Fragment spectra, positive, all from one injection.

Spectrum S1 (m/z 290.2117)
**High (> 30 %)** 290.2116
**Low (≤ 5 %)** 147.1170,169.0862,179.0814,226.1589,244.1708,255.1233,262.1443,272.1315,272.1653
Composition C18H28NO2+; not identified further. This scan alone may not settle the call. It comes off at 3.9 min.

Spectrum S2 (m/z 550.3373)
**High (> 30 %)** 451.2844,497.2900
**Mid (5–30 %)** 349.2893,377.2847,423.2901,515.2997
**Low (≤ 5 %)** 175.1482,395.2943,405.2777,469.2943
Best ion formula, uncertain: C30H48NO8+. Estimated probability 0.76. It comes off at 10.3 min.
Peak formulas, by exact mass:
  515.2997: C30H43O7+ (loss of H2O + NH3)
  497.2900: C30H41O6+ (loss of 2 H2O + NH3)
  451.2844: C29H39O4+ (loss of CH9NO4)
  423.2901: C28H39O3+
  395.2943: C27H39O2+
  377.2847: C27H37O+
  349.2893: C26H37+
  175.1482: C13H19+

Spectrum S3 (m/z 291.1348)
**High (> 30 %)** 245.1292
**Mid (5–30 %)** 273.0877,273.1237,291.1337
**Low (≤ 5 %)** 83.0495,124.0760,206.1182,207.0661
C15H19N2O4+; most likely C15H18N2O4 as [M+H]+. No structure assigned. Estimated probability 0.86. It comes off at 5.2 min.
Peak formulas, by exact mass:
  291.1337: C15H19N2O4+ (precursor)
  273.1237: C15H17N2O3+ (loss of H2O)
  245.1292: C14H17N2O2+ (loss of CH2O2)
  124.0760: C7H10NO+
  83.0495: C5H7O+

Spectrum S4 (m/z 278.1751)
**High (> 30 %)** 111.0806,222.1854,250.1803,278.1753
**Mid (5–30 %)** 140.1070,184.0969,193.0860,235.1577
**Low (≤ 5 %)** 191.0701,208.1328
C16H24NO3+; most likely C16H23NO3 as [M+H]+. No structure assigned. Estimated probability 0.75. It comes off at 10.1 min.
Peak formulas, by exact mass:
  278.1753: C16H24NO3+ (precursor)
  250.1803: C15H24NO2+ (loss of CO)
  222.1854: C14H24NO+ (loss of C2O2)
  208.1328: C12H18NO2+ (loss of C4H6O)
  193.0860: C11H13O3+ (loss of C5H11N)
  191.0701: C11H11O3+ (loss of C5H13N)
  184.0969: C9H14NO3+ (loss of C7H10)
  140.1070: C8H14NO+
  111.0806: C7H11O+

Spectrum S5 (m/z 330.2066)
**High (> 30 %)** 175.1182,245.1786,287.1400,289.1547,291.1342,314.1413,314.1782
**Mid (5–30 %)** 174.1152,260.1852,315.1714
C20H28NO3+; most likely C20H27NO3 as [M+H]+. No structure assigned. It comes off at 3.8 min.

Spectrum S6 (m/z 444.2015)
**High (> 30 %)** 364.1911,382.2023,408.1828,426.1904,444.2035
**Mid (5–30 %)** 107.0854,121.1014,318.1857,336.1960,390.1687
C24H30NO7+; most likely C24H29NO7 as [M+H]+. No structure assigned. Estimated probability 0.83. It comes off at 8.7 min.
Peak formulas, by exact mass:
  444.2035: C24H30NO7+ (precursor)
  426.1904: C24H28NO6+ (loss of H2O)
  390.1687: C21H26O7+•
  382.2023: C23H28NO4+ (loss of CH2O3)
  364.1911: C23H26NO3+ (loss of CH4O4)
  336.1960: C22H26NO2+
  318.1857: C22H24NO+
  121.1014: C9H13+
  107.0854: C8H11+
Structure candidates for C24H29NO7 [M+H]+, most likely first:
  Didymellamide A, CC1CCC2C(C=CC(C)C2C(=O)c2c(O)c(C3(O)CCC(=O)C4OC43)cn(O)c2=O)C1, p=13%
  something else, p=87%

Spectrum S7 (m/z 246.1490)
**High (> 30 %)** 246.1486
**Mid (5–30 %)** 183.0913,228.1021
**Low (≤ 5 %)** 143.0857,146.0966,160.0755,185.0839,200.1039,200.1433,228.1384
Best ion formula, uncertain: C15H20NO2+. It comes off at 3.8 min.

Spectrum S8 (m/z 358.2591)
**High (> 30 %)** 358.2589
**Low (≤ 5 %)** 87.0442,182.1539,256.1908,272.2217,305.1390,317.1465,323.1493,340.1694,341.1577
Best ion formula, uncertain: C19H36NO5+. It comes off at 3.1 min.

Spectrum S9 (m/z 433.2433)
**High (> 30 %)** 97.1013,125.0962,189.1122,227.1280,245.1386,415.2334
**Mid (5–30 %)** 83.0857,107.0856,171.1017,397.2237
Probably not a sample metabolite as such: magnesium adduct ion, MgC18H39N3O5S+. Estimated probability 0.54. It comes off at 8.0 min.

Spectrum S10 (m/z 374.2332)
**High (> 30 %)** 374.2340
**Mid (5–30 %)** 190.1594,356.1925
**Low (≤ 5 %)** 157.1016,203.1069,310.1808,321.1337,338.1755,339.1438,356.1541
Best ion formula, uncertain: C22H32NO4+. It comes off at 4.9 min.

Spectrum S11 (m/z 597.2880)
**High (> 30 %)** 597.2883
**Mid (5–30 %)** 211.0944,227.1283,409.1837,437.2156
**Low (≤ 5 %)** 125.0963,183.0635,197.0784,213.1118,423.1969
Best ion formula, uncertain: C28H46NaO12+. It comes off at 9.2 min.
Peak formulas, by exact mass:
  597.2883: C28H46NaO12+ (precursor)
  437.2156: C21H34NaO8+
  409.1837: C19H30NaO8+
  227.1283: C12H19O4+
  213.1118: C11H17O4+
  211.0944: C9H16NaO4+
  197.0784: C8H14NaO4+
  183.0635: C7H12NaO4+
  125.0963: C8H13O+

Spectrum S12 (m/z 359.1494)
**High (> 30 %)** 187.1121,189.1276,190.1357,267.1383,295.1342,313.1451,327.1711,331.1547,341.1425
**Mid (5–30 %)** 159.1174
Neutral losses: CO to 331.1547, CH2O2 to 313.1451, CH2O2 + H2O to 295.1342. Fragments with one fitting formula: 159.1174 C12H15+. Formula candidates: C15H28NaO6S+ (score 0.25, explains 82%). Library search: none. It comes off at 4.6 min.

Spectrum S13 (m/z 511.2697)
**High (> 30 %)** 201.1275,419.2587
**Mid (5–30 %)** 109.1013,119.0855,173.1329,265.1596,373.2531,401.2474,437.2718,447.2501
Best ion formula, uncertain: C30H39O7+. Estimated probability 0.84. It comes off at 8.4 min.
Peak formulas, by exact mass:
  419.2587: C28H35O3+ (loss of C2H4O4)
  401.2474: C28H33O2+
  373.2531: C27H33O+
  265.1596: C19H21O+
  201.1275: C14H17O+
  173.1329: C13H17+
  119.0855: C9H11+
  109.1013: C8H13+

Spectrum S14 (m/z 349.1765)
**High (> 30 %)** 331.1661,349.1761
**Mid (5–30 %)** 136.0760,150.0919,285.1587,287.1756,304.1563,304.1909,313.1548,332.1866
C18H25N2O5+; most likely C18H24N2O5 as [M+H]+. No structure assigned. Estimated probability 0.72. It comes off at 4.4 min.
Peak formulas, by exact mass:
  349.1761: C18H25N2O5+ (precursor)
  331.1661: C18H23N2O4+ (loss of H2O)
  313.1548: C18H21N2O3+ (loss of 2 H2O)
  287.1756: C17H23N2O2+ (loss of CH2O3)
  150.0919: C9H12NO+
  136.0760: C8H10NO+

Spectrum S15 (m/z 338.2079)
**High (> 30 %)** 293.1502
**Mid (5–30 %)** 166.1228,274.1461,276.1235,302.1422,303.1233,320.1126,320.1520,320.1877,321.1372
Neutral losses: C2H7N to 293.1502. Fragments with one fitting formula: 166.1228 C10H16NO+. Formula candidates: C17H28N3O4+ (score 0.13, explains 45%). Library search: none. It comes off at 4.4 min.

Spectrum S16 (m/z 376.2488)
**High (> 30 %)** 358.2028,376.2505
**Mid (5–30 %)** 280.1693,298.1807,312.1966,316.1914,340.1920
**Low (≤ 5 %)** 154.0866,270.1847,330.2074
Best ion formula, uncertain: C22H34NO4+. It comes off at 5.0 min.

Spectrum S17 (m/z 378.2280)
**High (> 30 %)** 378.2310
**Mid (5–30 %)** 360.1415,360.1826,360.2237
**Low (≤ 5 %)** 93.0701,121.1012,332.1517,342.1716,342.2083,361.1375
Fragments with one fitting formula: 121.1012 C9H13+, 93.0701 C7H9+. Formula: undetermined. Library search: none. It comes off at 4.2 min.

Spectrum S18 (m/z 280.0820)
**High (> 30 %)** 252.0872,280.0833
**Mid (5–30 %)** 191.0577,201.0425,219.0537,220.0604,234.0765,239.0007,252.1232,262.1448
Best ion formula, uncertain: C13H14NO6+. Estimated probability 0.57. It comes off at 4.4 min.
Peak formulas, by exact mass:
  280.0833: C13H14NO6+ (precursor)
  252.0872: C12H14NO5+ (loss of CO)
  234.0765: C12H12NO4+ (loss of CH2O2)
  220.0604: C11H10NO4+ (loss of C2H4O2)
  219.0537: C11H9NO4+•
  201.0425: C11H7NO3+•

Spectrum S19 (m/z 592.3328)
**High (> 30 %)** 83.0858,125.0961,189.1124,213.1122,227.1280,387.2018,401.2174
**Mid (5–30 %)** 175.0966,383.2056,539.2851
Best ion formula, uncertain: C28H50NO12+. It comes off at 9.2 min.
Peak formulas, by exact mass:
  539.2851: C28H43O10+ (loss of 2 H2O + NH3)
  401.2174: C20H33O8+
  387.2018: C19H31O8+
  383.2056: C20H31O7+
  227.1280: C12H19O4+
  213.1122: C11H17O4+
  189.1124: C9H17O4+
  175.0966: C8H15O4+
  125.0961: C8H13O+
  83.0858: C6H11+

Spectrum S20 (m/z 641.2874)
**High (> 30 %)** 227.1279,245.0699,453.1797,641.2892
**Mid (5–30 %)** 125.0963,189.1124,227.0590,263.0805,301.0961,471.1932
Fragments with one fitting formula: 125.0963 C8H13O+. Formula: undetermined. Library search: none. It comes off at 9.6 min.

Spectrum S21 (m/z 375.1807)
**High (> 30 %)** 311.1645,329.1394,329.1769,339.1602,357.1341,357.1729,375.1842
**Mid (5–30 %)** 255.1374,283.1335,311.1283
Neutral losses: 2 H2O to 339.1602, C2H6O to 329.1394, CH2O2 + H2O to 311.1645. Formula: undetermined. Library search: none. It comes off at 5.6 min.

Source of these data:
Source given for the study: environmental samples
Instrument: Q Exactive
Material: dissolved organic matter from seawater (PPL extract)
Extract: solid phase extraction (PPL), methanol
Method: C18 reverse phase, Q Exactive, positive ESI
Title: Lab ETNP 2017 and 2018
